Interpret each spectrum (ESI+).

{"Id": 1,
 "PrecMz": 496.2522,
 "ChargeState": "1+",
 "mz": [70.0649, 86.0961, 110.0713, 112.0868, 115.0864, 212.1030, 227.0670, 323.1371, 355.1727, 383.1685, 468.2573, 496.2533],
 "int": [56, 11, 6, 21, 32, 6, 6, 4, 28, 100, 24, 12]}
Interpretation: Mass differences fit CO to 468.2573. Low-mass fragments fit 115.0864 C5H11N2O+, 112.0868 C5H10N3+, 110.0713 C5H8N3+, 86.0961 C5H12N+, 70.0649 C4H8N+. Retention time: 2.6 min.

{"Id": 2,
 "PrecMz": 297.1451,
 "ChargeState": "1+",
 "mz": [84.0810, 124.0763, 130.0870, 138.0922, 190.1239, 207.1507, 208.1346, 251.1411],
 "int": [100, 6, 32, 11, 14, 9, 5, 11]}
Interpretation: Tentative composition C14H21N2O5+. Retention time: 3.1 min.
Annotated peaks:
138.0922 = C8H12NO+
130.0870 = C6H12NO2+
124.0763 = C7H10NO+
84.0810 = C5H10N+

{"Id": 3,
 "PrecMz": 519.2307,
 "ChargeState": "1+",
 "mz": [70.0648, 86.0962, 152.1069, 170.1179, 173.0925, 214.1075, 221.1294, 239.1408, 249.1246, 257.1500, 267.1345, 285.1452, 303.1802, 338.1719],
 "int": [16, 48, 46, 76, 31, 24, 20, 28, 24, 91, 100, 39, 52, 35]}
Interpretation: C21H35N4O11+; most likely C21H34N4O11 as [M+H]+. No structure assigned. Likely class: Carboxylic acids and derivatives. A better scan would help confirm this. Retention time: 2.9 min.
Chance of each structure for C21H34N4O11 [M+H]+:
CC(C)CC(NC(=O)CCC(NC(=O)CCC(NC(=O)CCC(N)C(=O)O)C(=O)O)C(=O)O)C(=O)O (in silico) (13%)
none of these (87%)
Annotated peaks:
285.1452 = C13H21N2O5+
267.1345 = C13H19N2O4+
257.1500 = C12H21N2O4+
239.1408 = C15H17N3+•
214.1075 = C10H16NO4+
173.0925 = C7H13N2O3+
170.1179 = C9H16NO2+
152.1069 = C9H14NO+
86.0962 = C5H12N+
70.0648 = C4H8N+

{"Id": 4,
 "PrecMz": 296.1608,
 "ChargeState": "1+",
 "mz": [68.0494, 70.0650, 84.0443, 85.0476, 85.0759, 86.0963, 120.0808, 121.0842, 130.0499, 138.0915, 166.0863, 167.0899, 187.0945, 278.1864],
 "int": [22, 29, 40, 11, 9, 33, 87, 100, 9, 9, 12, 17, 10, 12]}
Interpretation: C14H22N3O4+; most likely C14H21N3O4 as [M+H]+. No structure assigned. Likely class: Carboxylic acids and derivatives. Retention time: 2.9 min.
Annotated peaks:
166.0863 = C9H12NO2+
138.0915 = C8H12NO+
130.0499 = C5H8NO3+
120.0808 = C8H10N+
86.0963 = C5H12N+
85.0759 = C4H9N2+
84.0443 = C4H6NO+
70.0650 = C4H8N+
68.0494 = C4H6N+

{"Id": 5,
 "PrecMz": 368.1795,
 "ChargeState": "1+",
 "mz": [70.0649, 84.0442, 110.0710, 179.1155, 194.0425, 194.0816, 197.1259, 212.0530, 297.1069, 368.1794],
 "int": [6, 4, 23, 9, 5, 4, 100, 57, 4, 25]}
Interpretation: Tentative composition C15H27N3NaO6+. This ion alone may not settle the call. Retention time: 2.6 min.
Annotated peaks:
368.1794 = precursor
212.0530 = C7H11NNaO5+
197.1259 = C8H18N2NaO2+
194.0816 = C10H12NO3+
194.0425 = C7H9NNaO4+
179.1155 = C8H16N2NaO+
110.0710 = C5H8N3+
84.0442 = C4H6NO+
70.0649 = C4H8N+

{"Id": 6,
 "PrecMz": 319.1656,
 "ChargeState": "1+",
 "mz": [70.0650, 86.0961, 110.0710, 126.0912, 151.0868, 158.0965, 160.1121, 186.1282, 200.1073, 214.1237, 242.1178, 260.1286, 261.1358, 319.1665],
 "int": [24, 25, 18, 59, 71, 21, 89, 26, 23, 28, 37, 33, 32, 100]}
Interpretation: Tentative composition C17H23N2O4+. Retention time: 2.8 min.
Annotated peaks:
319.1665 = precursor
261.1358 = C15H19NO3+•
260.1286 = C15H18NO3+ (C2H5NO lost)
242.1178 = C15H16NO2+ (C2H7NO2 lost)
200.1073 = C13H14NO+
186.1282 = C13H16N+
160.1121 = C11H14N+
158.0965 = C11H12N+
151.0868 = C8H11N2O+
126.0912 = C7H12NO+
86.0961 = C5H12N+
70.0650 = C4H8N+

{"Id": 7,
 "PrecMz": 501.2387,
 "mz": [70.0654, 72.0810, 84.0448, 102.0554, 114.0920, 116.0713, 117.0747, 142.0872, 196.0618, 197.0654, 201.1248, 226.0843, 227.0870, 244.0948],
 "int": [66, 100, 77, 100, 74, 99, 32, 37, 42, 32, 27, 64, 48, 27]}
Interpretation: C21H34N5O9+; most likely C21H33N5O9 as [M+H]+. No structure assigned. Likely class: Carboxylic acids and derivatives. The selected precursor is its M+1 isotope peak. Retention time: 2.8 min.

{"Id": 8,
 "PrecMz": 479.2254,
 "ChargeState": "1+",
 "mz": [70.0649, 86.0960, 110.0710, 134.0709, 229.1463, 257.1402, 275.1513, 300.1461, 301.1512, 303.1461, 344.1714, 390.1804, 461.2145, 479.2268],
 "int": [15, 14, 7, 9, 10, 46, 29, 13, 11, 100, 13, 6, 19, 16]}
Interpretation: Candidate ion formulas, none certain: C21H31N6O7+ (84% of fragment height). Mass differences fit H2O to 461.2145. Low-mass fragments fit 134.0709 C7H8N3+, 110.0710 C5H8N3+, 86.0960 C5H12N+, 70.0649 C4H8N+. Retention time: 2.8 min.

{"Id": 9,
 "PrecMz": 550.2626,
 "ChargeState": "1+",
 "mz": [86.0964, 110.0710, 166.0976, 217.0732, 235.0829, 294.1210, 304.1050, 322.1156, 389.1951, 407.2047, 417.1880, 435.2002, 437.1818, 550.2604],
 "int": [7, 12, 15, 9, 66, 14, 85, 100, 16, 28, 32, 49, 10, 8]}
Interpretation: C24H36N7O8+; most likely C24H35N7O8 as [M+H]+. No structure assigned. Likely class: Polypeptides. Retention time: 2.9 min.
Annotated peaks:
550.2604 = precursor
437.1818 = C23H25N4O5+
417.1880 = C19H25N6O5+
235.0829 = C10H11N4O3+
166.0976 = C8H12N3O+
110.0710 = C5H8N3+
86.0964 = C5H12N+

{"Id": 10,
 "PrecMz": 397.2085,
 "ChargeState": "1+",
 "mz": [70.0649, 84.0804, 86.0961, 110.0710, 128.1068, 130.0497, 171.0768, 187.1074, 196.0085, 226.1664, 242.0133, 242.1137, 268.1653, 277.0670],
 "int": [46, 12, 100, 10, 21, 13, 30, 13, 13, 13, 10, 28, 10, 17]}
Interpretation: Tentative composition C18H29N4O6+. Retention time: 3.0 min.
Annotated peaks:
268.1653 = C13H22N3O3+
242.1137 = C10H16N3O4+
187.1074 = C8H15N2O3+
171.0768 = C7H11N2O3+
130.0497 = C5H8NO3+
128.1068 = C7H14NO+
110.0710 = C5H8N3+
86.0961 = C5H12N+
84.0804 = C5H10N+
70.0649 = C4H8N+

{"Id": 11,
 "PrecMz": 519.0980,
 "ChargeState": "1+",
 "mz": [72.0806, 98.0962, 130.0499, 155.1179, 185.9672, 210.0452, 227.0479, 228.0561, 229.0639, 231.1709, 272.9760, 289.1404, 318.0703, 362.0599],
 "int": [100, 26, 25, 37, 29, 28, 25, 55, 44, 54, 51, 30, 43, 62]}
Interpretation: Low-mass fragments fit 155.1179 C8H15N2O+, 130.0499 C5H8NO3+, 98.0962 C6H12N+, 72.0806 C4H10N+. Retention time: 2.7 min.

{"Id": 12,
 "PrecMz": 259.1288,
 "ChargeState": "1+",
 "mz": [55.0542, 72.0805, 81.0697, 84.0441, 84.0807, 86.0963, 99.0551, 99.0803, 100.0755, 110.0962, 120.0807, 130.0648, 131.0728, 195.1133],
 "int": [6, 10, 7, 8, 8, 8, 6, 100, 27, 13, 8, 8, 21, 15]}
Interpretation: C11H19N2O5+; most likely C11H18N2O5 as [M+H]+. No structure assigned. Retention time: 2.7 min.
Annotated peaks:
195.1133 = C10H15N2O2+ (CH2O2 + H2O lost)
131.0728 = C9H9N+•
130.0648 = C9H8N+
120.0807 = C8H10N+
110.0962 = C7H12N+
100.0755 = C5H10NO+
99.0803 = C6H11O+
99.0551 = C4H7N2O+
86.0963 = C5H12N+
84.0807 = C5H10N+
84.0441 = C4H6NO+
81.0697 = C6H9+
72.0805 = C4H10N+
55.0542 = C4H7+

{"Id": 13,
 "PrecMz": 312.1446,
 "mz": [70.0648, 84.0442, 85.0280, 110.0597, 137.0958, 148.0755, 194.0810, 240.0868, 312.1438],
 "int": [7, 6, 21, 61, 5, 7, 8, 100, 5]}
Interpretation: C15H22NO6+; most likely C15H21NO6 as [M+H]+. No structure assigned. Retention time: 3.0 min.
Annotated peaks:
312.1438 = precursor
240.0868 = C11H14NO5+ (C4H8O lost)
194.0810 = C10H12NO3+
148.0755 = C9H10NO+
137.0958 = C9H13O+
110.0597 = C6H8NO+
85.0280 = C4H5O2+
84.0442 = C4H6NO+
70.0648 = C4H8N+

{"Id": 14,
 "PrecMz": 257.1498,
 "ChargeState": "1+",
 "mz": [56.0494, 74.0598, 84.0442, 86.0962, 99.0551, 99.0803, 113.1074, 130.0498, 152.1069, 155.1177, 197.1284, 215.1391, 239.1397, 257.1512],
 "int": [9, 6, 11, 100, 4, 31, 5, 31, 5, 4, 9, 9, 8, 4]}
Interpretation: Tentative composition C12H21N2O4+. Likely class: Carboxylic acids and derivatives. Retention time: 3.0 min.
Annotated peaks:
257.1512 = precursor
239.1397 = C12H19N2O3+ (H2O lost)
215.1391 = C10H19N2O3+ (C2H2O lost)
197.1284 = C10H17N2O2+ (C2H4O2 lost)
155.1177 = C8H15N2O+
152.1069 = C9H14NO+
130.0498 = C5H8NO3+
113.1074 = C6H13N2+
99.0803 = C6H11O+
99.0551 = C4H7N2O+
86.0962 = C5H12N+
84.0442 = C4H6NO+
74.0598 = C3H8NO+
56.0494 = C3H6N+

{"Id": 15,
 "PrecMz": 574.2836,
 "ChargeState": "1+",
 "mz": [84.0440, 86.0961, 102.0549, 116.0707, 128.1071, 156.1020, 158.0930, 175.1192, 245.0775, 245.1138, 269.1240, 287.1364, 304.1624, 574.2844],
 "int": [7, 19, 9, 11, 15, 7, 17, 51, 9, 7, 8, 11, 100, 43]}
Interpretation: Tentative composition C23H40N7O10+. Retention time: 2.8 min.
Annotated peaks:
574.2844 = precursor
269.1240 = C11H17N4O4+
175.1192 = C6H15N4O2+
158.0930 = C6H12N3O2+
156.1020 = C8H14NO2+
128.1071 = C7H14NO+
116.0707 = C5H10NO2+
102.0549 = C4H8NO2+
86.0961 = C5H12N+
84.0440 = C4H6NO+

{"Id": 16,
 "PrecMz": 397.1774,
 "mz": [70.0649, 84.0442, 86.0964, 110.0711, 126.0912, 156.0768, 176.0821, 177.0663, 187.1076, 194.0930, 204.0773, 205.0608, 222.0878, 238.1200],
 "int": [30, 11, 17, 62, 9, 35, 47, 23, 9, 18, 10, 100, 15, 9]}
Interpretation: Low-mass fragments fit 156.0768 C6H10N3O2+, 126.0912 C7H12NO+, 110.0711 C5H8N3+, 86.0964 C5H12N+, 84.0442 C4H6NO+, 70.0649 C4H8N+. Retention time: 2.6 min.

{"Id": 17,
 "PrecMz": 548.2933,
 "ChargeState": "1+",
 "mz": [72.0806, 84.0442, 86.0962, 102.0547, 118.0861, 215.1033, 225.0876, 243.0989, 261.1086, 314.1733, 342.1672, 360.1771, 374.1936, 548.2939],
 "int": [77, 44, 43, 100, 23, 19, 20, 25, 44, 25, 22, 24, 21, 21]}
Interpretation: Tentative composition C23H42N5O10+. A better scan would help confirm this. Retention time: 3.0 min.
Annotated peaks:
548.2939 = precursor
374.1936 = C18H30O8+•
360.1771 = C15H26N3O7+
342.1672 = C17H26O7+•
314.1733 = C16H26O6+•
261.1086 = C10H17N2O6+
225.0876 = C10H13N2O4+
215.1033 = C9H15N2O4+
118.0861 = C5H12NO2+
102.0547 = C4H8NO2+
86.0962 = C5H12N+
84.0442 = C4H6NO+
72.0806 = C4H10N+

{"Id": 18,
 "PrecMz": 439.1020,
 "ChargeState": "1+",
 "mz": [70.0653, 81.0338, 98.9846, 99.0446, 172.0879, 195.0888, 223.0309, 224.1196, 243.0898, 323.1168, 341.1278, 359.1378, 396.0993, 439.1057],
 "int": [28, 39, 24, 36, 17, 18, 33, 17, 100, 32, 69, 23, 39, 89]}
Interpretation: Low-mass fragments fit 99.0446 C5H7O2+, 81.0338 C5H5O+, 70.0653 C4H8N+. Retention time: 2.9 min.

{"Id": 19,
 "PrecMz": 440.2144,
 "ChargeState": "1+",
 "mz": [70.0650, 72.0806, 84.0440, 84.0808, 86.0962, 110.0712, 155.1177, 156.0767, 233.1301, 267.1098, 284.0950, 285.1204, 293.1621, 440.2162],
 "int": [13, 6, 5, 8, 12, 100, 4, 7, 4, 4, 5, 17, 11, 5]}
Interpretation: Tentative composition C19H30N5O7+. Retention time: 2.7 min.
Annotated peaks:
440.2162 = precursor
293.1621 = C16H23NO4+•
285.1204 = C13H19NO6+•
156.0767 = C6H10N3O2+
155.1177 = C8H15N2O+
110.0712 = C5H8N3+
86.0962 = C5H12N+
84.0808 = C5H10N+
84.0440 = C4H6NO+
72.0806 = C4H10N+
70.0650 = C4H8N+

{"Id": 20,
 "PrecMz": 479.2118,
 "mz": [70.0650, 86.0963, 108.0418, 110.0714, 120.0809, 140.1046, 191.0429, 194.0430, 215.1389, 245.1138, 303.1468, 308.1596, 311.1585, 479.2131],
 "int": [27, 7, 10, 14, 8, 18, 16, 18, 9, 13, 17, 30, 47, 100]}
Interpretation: Tentative composition C20H32N4NaO8+. This ion alone may not settle the call. Retention time: 3.1 min.
Annotated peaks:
479.2131 = precursor
311.1585 = C13H24N2NaO5+
308.1596 = C15H22N3O4+
215.1389 = C10H19N2O3+
194.0430 = C7H9NNaO4+
191.0429 = C7H8N2NaO3+
140.1046 = C6H15NNaO+
120.0809 = C8H10N+
110.0714 = C5H8N3+
108.0418 = C4H7NNaO+
86.0963 = C5H12N+
70.0650 = C4H8N+

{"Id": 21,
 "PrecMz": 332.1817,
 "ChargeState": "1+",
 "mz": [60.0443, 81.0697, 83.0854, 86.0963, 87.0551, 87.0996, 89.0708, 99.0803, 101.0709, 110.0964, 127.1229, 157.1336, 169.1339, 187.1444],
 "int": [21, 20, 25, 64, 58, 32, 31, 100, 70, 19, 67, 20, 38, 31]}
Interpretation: Tentative composition C14H26N3O6+. Retention time: 3.1 min.
Annotated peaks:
187.1444 = C9H19N2O2+
169.1339 = C9H17N2O+
157.1336 = C8H17N2O+
127.1229 = C7H15N2+
110.0964 = C7H12N+
101.0709 = C4H9N2O+
99.0803 = C6H11O+
89.0708 = C3H9N2O+
87.0551 = C3H7N2O+
86.0963 = C5H12N+
83.0854 = C6H11+
81.0697 = C6H9+
60.0443 = C2H6NO+

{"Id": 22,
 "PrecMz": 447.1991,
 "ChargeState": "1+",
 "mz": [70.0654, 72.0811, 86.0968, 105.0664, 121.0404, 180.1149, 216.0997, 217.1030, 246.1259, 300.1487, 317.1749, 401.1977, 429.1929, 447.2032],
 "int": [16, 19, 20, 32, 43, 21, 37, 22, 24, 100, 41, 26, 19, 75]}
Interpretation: Low-mass fragments fit 105.0664 C3H9N2O2+, 86.0968 C5H12N+, 72.0811 C4H10N+, 70.0654 C4H8N+. Retention time: 3.1 min.

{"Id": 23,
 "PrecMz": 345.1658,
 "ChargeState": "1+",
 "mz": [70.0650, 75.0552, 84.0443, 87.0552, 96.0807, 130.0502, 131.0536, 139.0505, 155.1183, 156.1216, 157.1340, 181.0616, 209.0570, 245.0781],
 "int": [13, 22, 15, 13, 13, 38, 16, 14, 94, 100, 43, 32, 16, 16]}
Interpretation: Low-mass fragments fit 157.1340 C8H17N2O+, 155.1183 C8H15N2O+, 139.0505 C6H7N2O2+, 130.0502 C5H8NO3+, 96.0807 C6H10N+, 87.0552 C3H7N2O+, 84.0443 C4H6NO+, 75.0552 C2H7N2O+, 70.0650 C4H8N+. Retention time: 2.6 min.

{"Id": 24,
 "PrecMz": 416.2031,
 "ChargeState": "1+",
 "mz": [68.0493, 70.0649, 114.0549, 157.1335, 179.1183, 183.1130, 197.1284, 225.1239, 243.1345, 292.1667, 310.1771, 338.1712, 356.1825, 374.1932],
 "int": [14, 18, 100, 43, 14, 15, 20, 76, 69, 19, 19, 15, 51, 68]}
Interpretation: Candidate ion formulas, none certain: C18H30N3O8+ (100% of fragment height). The first would be C18H29N3O8 as [M+H]+. If C18H30N3O8+: fragments: 338.1712 C16H24N3O5+, 243.1345 C11H19N2O4+, 225.1239 C11H17N2O3+, 197.1284 C10H17N2O2+, 183.1130 C9H15N2O2+, 179.1183 C10H15N2O+, 157.1335 C8H17N2O+, 114.0549 C5H8NO2+, 70.0649 C4H8N+, 68.0493 C4H6N+. Mass differences fit C2H4O2 to 356.1825. Retention time: 2.6 min.

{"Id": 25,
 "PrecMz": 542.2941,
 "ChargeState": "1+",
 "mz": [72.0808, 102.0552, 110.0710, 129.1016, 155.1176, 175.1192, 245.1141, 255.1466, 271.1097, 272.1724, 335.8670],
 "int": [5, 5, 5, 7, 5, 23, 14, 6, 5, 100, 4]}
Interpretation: Low-mass fragments fit 110.0710 C5H8N3+, 102.0552 C4H8NO2+, 72.0808 C4H10N+. Retention time: 3.1 min.

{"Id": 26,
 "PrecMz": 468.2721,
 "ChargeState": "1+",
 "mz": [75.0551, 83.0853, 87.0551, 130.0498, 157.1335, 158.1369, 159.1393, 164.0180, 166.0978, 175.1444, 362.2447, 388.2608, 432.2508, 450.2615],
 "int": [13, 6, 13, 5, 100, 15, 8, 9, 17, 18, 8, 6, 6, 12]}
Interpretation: Mass differences fit H2O to 450.2615. Low-mass fragments fit 157.1335 C8H17N2O+, 130.0498 C5H8NO3+, 87.0551 C3H7N2O+, 83.0853 C6H11+, 75.0551 C2H7N2O+. Retention time: 2.6 min.

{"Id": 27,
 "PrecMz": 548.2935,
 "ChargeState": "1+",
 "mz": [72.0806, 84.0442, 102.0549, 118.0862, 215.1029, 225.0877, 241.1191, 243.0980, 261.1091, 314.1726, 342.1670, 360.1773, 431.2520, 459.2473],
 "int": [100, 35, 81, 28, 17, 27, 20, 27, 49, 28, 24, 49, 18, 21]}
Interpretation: Low-mass fragments fit 118.0862 C5H12NO2+, 102.0549 C4H8NO2+, 84.0442 C4H6NO+, 72.0806 C4H10N+. Retention time: 2.6 min.

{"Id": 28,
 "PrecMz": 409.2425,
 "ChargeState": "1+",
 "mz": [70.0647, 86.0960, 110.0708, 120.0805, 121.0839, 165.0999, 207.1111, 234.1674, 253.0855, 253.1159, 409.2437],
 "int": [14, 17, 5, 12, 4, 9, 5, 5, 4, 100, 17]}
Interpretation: C18H34N4NaO5+; most likely C18H34N4O5 as [M+Na]+. No structure assigned. Likely class: Polypeptides. This ion alone may not settle the call. Retention time: 3.0 min.
Annotated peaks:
409.2437 = precursor
253.1159 = C10H18N2NaO4+
207.1111 = C9H16N2NaO2+
165.0999 = C7H14N2NaO+
120.0805 = C8H10N+
110.0708 = C5H8N3+
86.0960 = C5H12N+
70.0647 = C4H8N+

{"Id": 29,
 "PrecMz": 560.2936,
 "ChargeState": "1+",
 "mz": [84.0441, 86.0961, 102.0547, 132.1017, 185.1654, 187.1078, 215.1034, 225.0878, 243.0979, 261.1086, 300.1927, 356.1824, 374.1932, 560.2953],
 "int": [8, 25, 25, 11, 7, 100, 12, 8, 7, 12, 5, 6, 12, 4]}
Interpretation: Low-mass fragments fit 132.1017 C6H14NO2+, 102.0547 C4H8NO2+, 86.0961 C5H12N+, 84.0441 C4H6NO+. Retention time: 3.0 min.

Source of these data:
Sample origin: Amycolatopsis japonicum
MS platform: Orbitrap ID-X
Preparation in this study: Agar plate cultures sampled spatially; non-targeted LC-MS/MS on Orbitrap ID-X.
Setting: agar plate
Study: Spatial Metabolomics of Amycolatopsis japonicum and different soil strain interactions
